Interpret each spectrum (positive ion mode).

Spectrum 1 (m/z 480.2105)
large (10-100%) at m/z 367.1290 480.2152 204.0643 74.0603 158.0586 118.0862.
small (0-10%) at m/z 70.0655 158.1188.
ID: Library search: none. No formula scored well. Small ions: 118.0862 C5H12NO2+, 74.0603 C3H8NO+, 70.0655 C4H8N+. It comes off at 276 s.

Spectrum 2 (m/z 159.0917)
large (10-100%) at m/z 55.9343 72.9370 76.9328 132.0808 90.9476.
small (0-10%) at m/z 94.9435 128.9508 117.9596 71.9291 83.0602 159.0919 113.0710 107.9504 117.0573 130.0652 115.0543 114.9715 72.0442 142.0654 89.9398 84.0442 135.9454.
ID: Ion formula probably C10H11N2+. A better scan would help confirm this. Some main peaks are unassigned, so the spectrum may be mixed. It comes off at 273 s.

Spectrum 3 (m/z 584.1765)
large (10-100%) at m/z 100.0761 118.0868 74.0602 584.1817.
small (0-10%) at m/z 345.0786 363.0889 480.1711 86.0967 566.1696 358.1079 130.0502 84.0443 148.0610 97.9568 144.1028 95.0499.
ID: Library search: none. No formula scored well. Small ions: 100.0761 C5H10NO+, 74.0602 C3H8NO+. It comes off at 276 s.

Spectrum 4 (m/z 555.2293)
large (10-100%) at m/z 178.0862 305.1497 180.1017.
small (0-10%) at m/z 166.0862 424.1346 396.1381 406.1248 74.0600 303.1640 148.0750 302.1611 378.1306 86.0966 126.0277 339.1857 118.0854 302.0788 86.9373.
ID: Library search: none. No formula scored well. Small ions: 166.0862 C9H12NO2+, 74.0600 C3H8NO+. It comes off at 270 s.

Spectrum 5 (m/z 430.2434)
large (10-100%) at m/z 216.1230 [C10H18NO4+] 123.1165 [C9H15+] 159.0648 [C7H11O4+ (*CCOC(=O)CCC(=O)OC)].
small (0-10%) at m/z 115.0385 [C5H7O3+ (*C(=O)CCC(=O)OC)] 81.0694 [C6H9+] 102.0909 [C5H12NO+] 86.0960 [C5H12N+] 430.2437 [C21H36NO8+ (precursor)] 242.1382 [C12H20NO4+] 84.0807 [C5H10N+ tetrahydropyridinium (piperidine type)] 74.0596 176.0915 70.0650 99.0436 218.0658 87.0436 72.0806 250.9724 376.2003 417.9064 79.0753.
ID: [M+H]+ of C21H35NO8, probably COC(=O)CCC(=O)OCCN1C(C)(C)CC(OC(=O)CCC(=O)OC)CC1(C)C. It comes off at 271 s.
Ranked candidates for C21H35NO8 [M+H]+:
COC(=O)CCC(=O)OCCN1C(C)(C)CC(OC(=O)CCC(=O)OC)CC1(C)C (0.77)
not listed (0.23)

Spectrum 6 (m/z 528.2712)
large (10-100%) at m/z 206.1175 [C12H16NO2+] 86.0960 [C5H12N+] 369.1798 [C21H25N2O4+].
small (0-10%) at m/z 528.2753 [C28H38N3O7+ (precursor)] 135.0681 381.2103 397.1819 282.1429 183.1475 98.0099 442.7279 515.3195 136.0759.
ID: Ion formula probably C28H38N3O7+. A better scan would help confirm this. It comes off at 281 s.
Ranked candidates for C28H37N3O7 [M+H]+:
CCN(C(=O)C(Cc1ccccc1)NC(=O)OC(C)(C)C)C(C(=O)NCC(=O)OC)c1ccc(O)c(C)c1 (0.11)
not listed (0.89)

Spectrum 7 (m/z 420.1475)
large (10-100%) at m/z 130.0497 [C5H8NO3+] 211.1119 [C15H15O+] 84.0441 [C4H6NO+] 183.1167 [C14H15+] 195.1167 [C15H15+] 209.0963 [C15H13O+] 257.1173 [C16H17O3+] 86.0962 [C5H12N+] 135.0800 [C9H11O+] 239.1067 [C16H15O2+] 213.1277 [C15H17O+].
small (0-10%) at m/z 181.1010 [C14H13+] 145.1010 [C11H13+] 162.0214 [C5H8NO3S+] 86.0597 [C4H8NO+] 273.0950 [C16H17O2S+] 121.1008 [C9H13+] 157.1013 [C12H13+] 107.0858 [C8H11+] 88.0392 [C3H6NO2+] 119.0856 [C9H11+] 245.1006 [C11H17O6+].
ID: Likely formula C21H25NO6S ([M+H]+, ion C21H26NO6S+). It comes off at 283 s.

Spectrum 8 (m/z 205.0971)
large (10-100%) at m/z 146.0601 [C9H8NO+ (loss of C2H5NO)] 118.0651 [C8H8N+ (loss of C3H5NO2)] 188.0708 [C11H10NO2+ (loss of NH3)] 144.0808 [C10H10N+ (loss of CH3NO2)] 132.0806 [C9H10N+ (loss of C2H3NO2)].
small (0-10%) at m/z 123.0915 [C7H11N2+ (loss of C4H2O2)] 159.0917 [C10H11N2+ (loss of CH2O2)] 170.0600 [C11H8NO+ (loss of H2O + NH3)] 143.0730 120.0809 [C8H10N+ (loss of C3H3NO2)] 117.0701 [C9H9+ (loss of C2H4N2O2)] 91.0542 [C7H7+] 142.0656 [C10H8N+ (loss of CH5NO2)] 74.0235 145.1016 94.0283 115.0539 105.0701 205.0974 [C11H13N2O2+ (precursor)] 130.0654 79.0544 107.0854.
ID: Likely formula C11H12N2O2 ([M+H]+, ion C11H13N2O2+). It comes off at 273 s.
Ranked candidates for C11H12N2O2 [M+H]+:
Tryptophan, NC(Cc1c[nH]c2ccccc12)C(=O)O (0.30)
not listed (0.70)

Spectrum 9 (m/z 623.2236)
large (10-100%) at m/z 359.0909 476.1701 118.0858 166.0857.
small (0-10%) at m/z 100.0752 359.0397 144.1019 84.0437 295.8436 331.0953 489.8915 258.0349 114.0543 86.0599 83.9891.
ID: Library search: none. Formula candidates: C32H35N2O11+ (score 0.31, explains 87%). Small ions: 118.0858 C5H12NO2+, 100.0752 C5H10NO+. It comes off at 283 s.

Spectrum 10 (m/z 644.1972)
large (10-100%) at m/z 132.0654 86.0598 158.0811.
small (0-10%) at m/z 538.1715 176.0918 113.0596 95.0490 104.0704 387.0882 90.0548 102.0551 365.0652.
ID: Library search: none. Formula candidates: C31H34NO14+ (score 0.80, explains 96%). Under C31H34NO14+: peaks explained: 538.1715 C28H28NO10+, 176.0918 C7H14NO4+, 158.0811 C7H12NO3+. It comes off at 274 s.

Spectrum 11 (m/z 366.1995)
large (10-100%) at m/z 267.1321 [C11H20N2NaO4+ (loss of C5H9NO)] 154.0474 [C5H9NNaO3+] 366.2021 [C16H29N3NaO5+ (precursor)].
small (0-10%) at m/z 196.0938 [C8H15NNaO3+] 262.8582 86.0958 [C5H12N+].
ID: Likely formula C16H29N3O5 ([M+Na]+, ion C16H29N3NaO5+). It comes off at 268 s.
Ranked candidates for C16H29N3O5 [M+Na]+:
CC(C)CC(N)C(=O)NC(C(=O)N1CC(O)CC1C(=O)O)C(C)C (in silico) (0.10)
not listed (0.90)

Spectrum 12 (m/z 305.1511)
large (10-100%) at m/z 116.0705 [C5H10NO2+] 70.0649 [C4H8N+] 120.0807 [C8H10N+] 86.0962 [C5H12N+].
small (0-10%) at m/z 104.0527 162.0917 [C10H12NO+] 201.1018 [C12H13N2O+] 305.1502 [C16H21N2O4+ (precursor)] 228.9760 135.0092 132.1019.
ID: Likely CC(=O)NC(Cc1ccccc1)C(=O)N1CCCC1C(=O)O or a close isomer (C16H20N2O4, [M+H]+). It comes off at 284 s.
Ranked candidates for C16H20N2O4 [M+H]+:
CC(=O)NC(Cc1ccccc1)C(=O)N1CCCC1C(=O)O (0.74)
not listed (0.26)

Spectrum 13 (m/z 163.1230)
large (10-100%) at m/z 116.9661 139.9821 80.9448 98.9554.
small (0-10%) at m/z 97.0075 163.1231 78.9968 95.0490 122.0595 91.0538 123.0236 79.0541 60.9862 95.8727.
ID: Ion formula probably C10H15N2+. Possibly formed in the source. Some main peaks are unassigned, so the spectrum may be mixed. It comes off at 279 s.

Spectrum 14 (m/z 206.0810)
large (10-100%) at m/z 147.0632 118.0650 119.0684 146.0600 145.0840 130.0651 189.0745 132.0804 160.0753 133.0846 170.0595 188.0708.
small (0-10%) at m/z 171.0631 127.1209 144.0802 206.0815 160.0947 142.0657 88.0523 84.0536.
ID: The ion is C11H12NO3+. Some main peaks are unassigned, so the spectrum may be mixed. It comes off at 271 s.

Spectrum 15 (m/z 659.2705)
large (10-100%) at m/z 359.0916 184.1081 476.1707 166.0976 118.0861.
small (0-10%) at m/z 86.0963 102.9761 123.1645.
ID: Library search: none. No formula scored well. Small ions: 166.0976 C8H12N3O+, 118.0861 C5H12NO2+, 86.0963 C5H12N+. It comes off at 272 s.

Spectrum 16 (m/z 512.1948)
large (10-100%) at m/z 130.0496 [C5H8NO3+] 213.1240 74.0598 [C3H8NO+] 118.0858 [C5H12NO2+] 288.0549 211.1117 [C15H15O+] 242.0483 [C10H12NO4S+] 330.0640 [C13H16NO7S+] 100.0754 [C5H10NO+] 84.0442 [C4H6NO+].
small (0-10%) at m/z 151.1111 [C10H15O+] 107.0855 [C8H11+] 284.0594 [C12H14NO5S+] 86.0963 [C5H12N+] 70.0651 [C4H8N+] 249.1275 [C18H17O+] 88.0389 [C3H6NO2+] 224.0378 [C10H10NO3S+] 270.0417 [C11H12NO5S+] 243.0833 [C15H15OS+] 295.1361 [C16H23O3S+] 127.0748 [C7H11O2+].
ID: Likely formula C24H33NO9S ([M+H]+, ion C24H34NO9S+). It comes off at 280 s.

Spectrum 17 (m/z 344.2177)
large (10-100%) at m/z 86.0962 [C5H12N+] 72.0805 [C4H10N+] 215.0819.
small (0-10%) at m/z 142.1227 [C8H16NO+] 197.0715 74.0599 [C3H8NO+] 89.0593 [C4H9O2+] 182.0819 277.1746 64.9947 337.1332 128.0332 157.8309.
ID: Ion formula probably C16H30N3O5+. Another ion of the same compound would help confirm this. It comes off at 268 s.

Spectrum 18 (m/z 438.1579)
large (10-100%) at m/z 130.0495 [C5H8NO3+] 211.1117 [C15H15O+] 137.0959 [C9H13O+] 84.0440 [C4H6NO+] 121.1009 [C9H13+] 109.1008 [C8H13+] 213.1275 [C15H17O+] 88.0389 [C3H6NO2+] 245.0995 [C15H17OS+] 229.1225 [C15H17O2+].
small (0-10%) at m/z 307.1006 [C16H19O4S+] 183.1168 [C14H15+] 107.0852 [C8H11+] 257.1172 [C16H17O3+] 275.1283 [C16H19O4+] 242.0484 [C10H12NO4S+] 288.0546 86.0596 [C4H8NO+] 332.1321 [C18H22NO3S+] 243.0841 [C15H15OS+] 194.0270 [C9H8NO2S+] 212.0378 [C9H10NO3S+].
ID: Likely formula C21H27NO7S ([M+H]+, ion C21H28NO7S+). Likely class: Carboxylic acids and derivatives. It comes off at 284 s.

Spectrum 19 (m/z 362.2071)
large (10-100%) at m/z 152.1069 [C9H14NO+] 117.0698 [C9H9+] 91.0540 [C7H7+] 183.1129 [C9H15N2O2+] 72.0805 [C4H10N+] 134.0966 [C9H12N+] 84.0442 [C4H6NO+] 74.0598 [C3H8NO+] 151.0504 [C7H7N2O2+].
small (0-10%) at m/z 316.1330 138.0907 [C8H12NO+] 118.0858.
ID: Likely formula C19H27N3O4 ([M+H]+, ion C19H28N3O4+). Likely class: Carboxylic acids and derivatives. It comes off at 278 s.

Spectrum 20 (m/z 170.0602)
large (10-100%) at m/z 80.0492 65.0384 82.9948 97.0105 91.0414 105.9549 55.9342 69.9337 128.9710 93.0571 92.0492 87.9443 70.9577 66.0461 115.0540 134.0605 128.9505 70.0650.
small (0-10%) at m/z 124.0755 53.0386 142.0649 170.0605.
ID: Ion formula probably C11H8NO+. Possibly formed in the source. It comes off at 273 s.

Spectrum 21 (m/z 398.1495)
large (10-100%) at m/z 266.1070 [C11H16N5OS+ (*n1cnc2c(NCC=C(C)CO)nc(SC)nc21)] 182.0496 [C6H8N5S+] 248.0965 [C11H14N5S+].
small (0-10%) at m/z 398.1499 [C16H24N5O5S+ (precursor)] 231.0703 194.0497 182.0227.
ID: [M+H]+ of C16H23N5O5S, probably 2-Methylthioribosyl-trans-zeatin, CSc1nc(NCC=C(C)CO)c2ncn(C3OC(CO)C(O)C3O)c2n1. It comes off at 281 s.
Ranked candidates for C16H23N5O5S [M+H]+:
2-Methylthioribosyl-trans-zeatin, CSc1nc(NCC=C(C)CO)c2ncn(C3OC(CO)C(O)C3O)c2n1 (0.71)
not listed (0.29)

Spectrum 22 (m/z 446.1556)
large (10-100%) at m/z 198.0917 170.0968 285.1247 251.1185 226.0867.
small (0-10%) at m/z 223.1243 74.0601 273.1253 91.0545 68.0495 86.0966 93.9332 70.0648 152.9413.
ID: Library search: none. Formula candidates: C21H24N3O8+ (score 0.72, explains 88%); C17H30NNaO9P+ (score 0.24, explains 93%). If right, neutral C21H23N3O8, [M+H]+. Under C21H24N3O8+: assigned ions: 251.1185 C16H15N2O+, 226.0867 C14H12NO2+, 198.0917 C13H12NO+, 170.0968 C12H12N+, 91.0545 C7H7+, 86.0966 C5H12N+, 74.0601 C3H8NO+, 70.0648 C4H8N+, 68.0495 C4H6N+. It comes off at 284 s.

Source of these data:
Organism: Amycolatopsis japonicum
Acquired on: Orbitrap ID-X
Preparation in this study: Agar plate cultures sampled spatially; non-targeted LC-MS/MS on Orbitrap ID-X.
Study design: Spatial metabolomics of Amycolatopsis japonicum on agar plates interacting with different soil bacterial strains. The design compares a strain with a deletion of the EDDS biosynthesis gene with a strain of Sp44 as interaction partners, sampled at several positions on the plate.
Setting: agar plate
Title: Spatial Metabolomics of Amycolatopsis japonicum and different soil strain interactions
